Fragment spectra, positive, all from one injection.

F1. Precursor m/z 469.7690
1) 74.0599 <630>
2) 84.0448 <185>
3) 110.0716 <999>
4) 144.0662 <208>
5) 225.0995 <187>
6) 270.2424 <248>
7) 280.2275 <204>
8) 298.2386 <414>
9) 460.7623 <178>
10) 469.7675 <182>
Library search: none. No formula scored well. Low-mass fragments fit 110.0716 C5H8N3+, 84.0448 C4H6NO+, 74.0599 C3H8NO+. Commonly read as 110.0716 (histidine immonium), 84.0448 (glutamate or glutamine fragment), though other structures fit. RT = 539 s

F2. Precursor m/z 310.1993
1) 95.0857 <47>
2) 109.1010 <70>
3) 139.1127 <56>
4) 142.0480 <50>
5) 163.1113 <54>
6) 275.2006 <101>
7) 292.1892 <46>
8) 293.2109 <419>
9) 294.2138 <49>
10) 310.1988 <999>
The ion is C15H29NNaO4+. This ion alone may not settle the call. RT = 562 s

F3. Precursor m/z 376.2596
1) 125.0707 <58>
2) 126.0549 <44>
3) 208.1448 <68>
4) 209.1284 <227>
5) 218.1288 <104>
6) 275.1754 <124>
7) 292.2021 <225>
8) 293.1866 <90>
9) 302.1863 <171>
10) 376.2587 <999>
[M+H]+ of C21H33N3O3, probably CC(C)(C)C(=O)Nc1cc(NC(=O)C(C)(C)C)cc(NC(=O)C(C)(C)C)c1. Likely class: Benzene and substituted derivatives. Confidence 0.71. RT = 569 s.
Possible structures for C21H33N3O3 [M+H]+ (probability): CC(C)(C)C(=O)Nc1cc(NC(=O)C(C)(C)C)cc(NC(=O)C(C)(C)C)c1 (0.71) | something else (0.29)
Peak assignments: m/z 376.2587 C21H34N3O3+ (precursor) | m/z 302.1863 C17H24N3O2+ | m/z 293.1866 C16H25N2O3+ | m/z 292.2021 C16H26N3O2+ from *Nc1cc(NC(=O)C(C)(C)C)cc(NC(=O)C(C)(C)C)c1 | m/z 275.1754 C16H23N2O2+ from *c1cc(NC(=O)C(C)(C)C)cc(NC(=O)C(C)(C)C)c1 | m/z 218.1288 C12H16N3O+ | m/z 209.1284 C11H17N2O2+ | m/z 208.1448 C11H18N3O+ | m/z 126.0549 C6H8NO2+ | m/z 125.0707 C6H9N2O+

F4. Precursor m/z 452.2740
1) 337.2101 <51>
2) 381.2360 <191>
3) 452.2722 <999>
C21H39N3NaO6+; most likely C21H39N3O6 as [M+Na]+. No structure assigned. A better scan would help confirm this. Confidence 0.91. RT = 583 s.
Peak assignments: m/z 452.2722 C21H39N3NaO6+ (precursor) | m/z 381.2360 C18H34N2NaO5+ | m/z 337.2101 C16H30N2NaO4+

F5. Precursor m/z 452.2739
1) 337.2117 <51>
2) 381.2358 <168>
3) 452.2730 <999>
C21H39N3NaO6+; most likely C21H39N3O6 as [M+Na]+. No structure assigned. A better scan would help confirm this. Confidence 0.91. RT = 585 s.
Peak assignments: m/z 452.2730 C21H39N3NaO6+ (precursor) | m/z 381.2358 C18H34N2NaO5+ | m/z 337.2117 C18H29N2O4+

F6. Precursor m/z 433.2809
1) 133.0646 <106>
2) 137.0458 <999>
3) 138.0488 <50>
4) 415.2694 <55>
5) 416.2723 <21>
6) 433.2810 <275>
Tentative composition C23H37N4O4+. Confidence 0.61. RT = 587 s.
Peak assignments: m/z 433.2810 C23H37N4O4+ (precursor) | m/z 415.2694 C23H35N4O3+ | m/z 137.0458 C5H5N4O+ | m/z 133.0646 C9H9O+

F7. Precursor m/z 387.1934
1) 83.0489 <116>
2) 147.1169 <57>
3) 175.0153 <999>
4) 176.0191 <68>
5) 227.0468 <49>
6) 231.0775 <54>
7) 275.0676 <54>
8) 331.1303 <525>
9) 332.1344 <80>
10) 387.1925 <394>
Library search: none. Ranked ion formulas (unconfirmed): C24H28NaO3+ (75% of fragment height). Precursor loses C4H8 to 331.1303. Low-mass fragments fit 147.1169 C11H15+, 83.0489 C5H7O+. RT = 595 s

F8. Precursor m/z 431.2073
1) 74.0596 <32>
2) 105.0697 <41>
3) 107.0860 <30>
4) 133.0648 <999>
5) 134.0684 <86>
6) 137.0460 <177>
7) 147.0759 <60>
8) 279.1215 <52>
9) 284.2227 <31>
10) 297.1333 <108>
C24H31O7+; most likely C24H30O7 as [M+H]+. No structure assigned. Likely class: Benzene and substituted derivatives. Confidence 0.90. RT = 596 s.
Peak assignments: m/z 297.1333 C15H21O6+ | m/z 133.0648 C9H9O+ | m/z 105.0697 C8H9+

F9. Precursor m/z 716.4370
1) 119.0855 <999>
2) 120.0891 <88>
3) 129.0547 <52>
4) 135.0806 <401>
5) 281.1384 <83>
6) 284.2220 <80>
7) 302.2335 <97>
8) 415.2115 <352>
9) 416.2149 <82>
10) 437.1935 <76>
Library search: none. No formula scored well. Low-mass fragments fit 135.0806 C9H11O+, 129.0547 C6H9O3+, 119.0855 C9H11+. RT = 609 s

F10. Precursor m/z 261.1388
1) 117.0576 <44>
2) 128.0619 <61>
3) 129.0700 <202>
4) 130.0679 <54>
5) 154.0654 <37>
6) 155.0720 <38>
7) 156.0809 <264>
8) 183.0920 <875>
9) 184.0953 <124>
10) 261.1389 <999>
Tentatively 2,5-dibenzylpyrazine, c1ccc(Cc2cnc(Cc3ccccc3)cn2)cc1 or a related isomer (C18H16N2, [M+H]+). Confidence 0.58. RT = 620 s.
Possible structures for C18H16N2 [M+H]+ (probability): 2,5-dibenzylpyrazine, c1ccc(Cc2cnc(Cc3ccccc3)cn2)cc1 (0.37) | 4,6-dibenzylpyrimidine, c1ccc(Cc2cc(Cc3ccccc3)ncn2)cc1 (0.04) | something else (0.59)
Peak assignments: m/z 261.1389 C18H17N2+ (precursor) | m/z 183.0920 C12H11N2+ | m/z 156.0809 C11H10N+ | m/z 154.0654 C11H8N+ | m/z 129.0700 C10H9+

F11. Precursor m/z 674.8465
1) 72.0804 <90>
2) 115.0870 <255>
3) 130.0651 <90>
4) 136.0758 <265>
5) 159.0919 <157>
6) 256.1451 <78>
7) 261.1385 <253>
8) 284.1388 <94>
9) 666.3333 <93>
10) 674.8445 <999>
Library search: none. No formula scored well. Low-mass fragments fit 159.0919 C10H11N2+, 136.0758 C8H10NO+, 130.0651 C9H8N+, 115.0870 C5H11N2O+, 72.0804 C4H10N+. Commonly read as 159.0919 (tryptophan immonium), 136.0758 (tyrosine immonium), 130.0651 (indole methylene), though other structures fit. RT = 624 s

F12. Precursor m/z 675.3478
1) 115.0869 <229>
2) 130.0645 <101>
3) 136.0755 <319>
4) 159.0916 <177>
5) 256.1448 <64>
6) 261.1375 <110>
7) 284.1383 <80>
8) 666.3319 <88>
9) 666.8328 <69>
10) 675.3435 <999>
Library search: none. No formula scored well. Low-mass fragments fit 159.0916 C10H11N2+, 136.0755 C8H10NO+, 115.0869 C5H11N2O+. Commonly read as 159.0916 (tryptophan immonium), 136.0755 (tyrosine immonium), though other structures fit. RT = 625 s

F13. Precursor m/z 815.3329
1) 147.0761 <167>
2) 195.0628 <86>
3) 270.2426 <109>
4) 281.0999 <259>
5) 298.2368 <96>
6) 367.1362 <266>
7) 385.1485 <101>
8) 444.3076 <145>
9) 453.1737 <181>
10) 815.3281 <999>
[M+Na]+ of C36H56O19, probably CC(O)CC(=O)OC(C)CC(=O)OC(C)CC(=O)OC(C)CC(=O)OC(C)CC(=O)OC(C)CC(=O)OC(C)CC(=O)OC(C)CC(=O)OC(C)CC(=O)O. Likely class: Carboxylic acids and derivatives. A better scan would help confirm this. Confidence 0.73. RT = 627 s.
Possible structures for C36H56O19 [M+Na]+ (probability): CC(O)CC(=O)OC(C)CC(=O)OC(C)CC(=O)OC(C)CC(=O)OC(C)CC(=O)OC(C)CC(=O)OC(C)CC(=O)OC(C)CC(=O)OC(C)CC(=O)O (0.73) | something else (0.27)
Peak assignments: m/z 815.3281 C36H56NaO19+ (precursor) | m/z 453.1737 C20H30NaO10+ | m/z 385.1485 C18H25O9+ | m/z 367.1362 C16H24NaO8+ | m/z 281.0999 C12H18NaO6+ | m/z 195.0628 C8H12NaO4+

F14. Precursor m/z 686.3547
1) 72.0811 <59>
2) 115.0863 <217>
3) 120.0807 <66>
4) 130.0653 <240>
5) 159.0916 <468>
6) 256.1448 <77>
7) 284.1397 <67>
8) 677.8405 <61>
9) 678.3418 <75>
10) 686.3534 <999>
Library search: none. No formula scored well. Low-mass fragments fit 159.0916 C10H11N2+, 130.0653 C9H8N+, 120.0807 C8H10N+, 115.0863 C5H11N2O+, 72.0811 C4H10N+. Commonly read as 159.0916 (tryptophan immonium), 130.0653 (indole methylene), though other structures fit. RT = 646 s

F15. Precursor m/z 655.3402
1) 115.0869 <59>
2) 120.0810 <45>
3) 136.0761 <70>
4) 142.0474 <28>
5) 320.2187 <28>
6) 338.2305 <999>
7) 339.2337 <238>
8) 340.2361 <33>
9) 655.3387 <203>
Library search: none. No formula scored well. Low-mass fragments fit 136.0761 C8H10NO+, 115.0869 C5H11N2O+. RT = 651 s

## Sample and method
Species: Burkholderia cenocepacia
MS platform: impact II
Run details: medium: synthetic CF sputum medium (SCFM2); method: positive mode, impact II; strain: K56-2; genotype: wild type
Project: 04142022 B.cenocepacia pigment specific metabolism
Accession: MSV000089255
